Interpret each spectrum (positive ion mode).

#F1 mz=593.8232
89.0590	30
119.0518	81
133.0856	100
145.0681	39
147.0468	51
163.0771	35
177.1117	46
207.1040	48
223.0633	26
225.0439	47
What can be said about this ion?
Small ions: 89.0590 C4H9O2+. Possible markers: 89.0590 (polyethylene glycol unit). Retention 6.4 min.

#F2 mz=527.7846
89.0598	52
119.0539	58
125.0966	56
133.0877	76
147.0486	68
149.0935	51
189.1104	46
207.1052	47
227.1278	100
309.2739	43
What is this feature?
Small ions: 125.0966 C8H13O+, 89.0598 C4H9O2+. Possible markers: 89.0598 (polyethylene glycol unit). Retention 6.5 min.

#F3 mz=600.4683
89.0592	46 C4H9O2+
117.0901	14 C6H13O2+
131.0717	12
133.0853	100
177.1129	48
213.2174	16
221.1343	13
227.1280	16 C12H19O4+
583.4415	18 C30H63O10+ (NH3 lost)
597.2964	14
What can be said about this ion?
Tentatively Polidocanol, CCCCCCCCCCCCOCCOCCOCCOCCOCCOCCOCCOCCOCCO or a related isomer (C30H62O10, [M+NH4]+). (p = 0.70). Retention 6.6 min.
Possible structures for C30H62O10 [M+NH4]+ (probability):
  Polidocanol, CCCCCCCCCCCCOCCOCCOCCOCCOCCOCCOCCOCCOCCO 70%
  none of these 30%

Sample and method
Species: Homo sapiens
Mass spectrometer: maXis
Clinical group: transplant recipients, chronic illness
Treatment: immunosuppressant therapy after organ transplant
Side: Right
Extract: methanol 100%
Method: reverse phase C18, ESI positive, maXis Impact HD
Time: lab visit
Material: hand skin swab
Study: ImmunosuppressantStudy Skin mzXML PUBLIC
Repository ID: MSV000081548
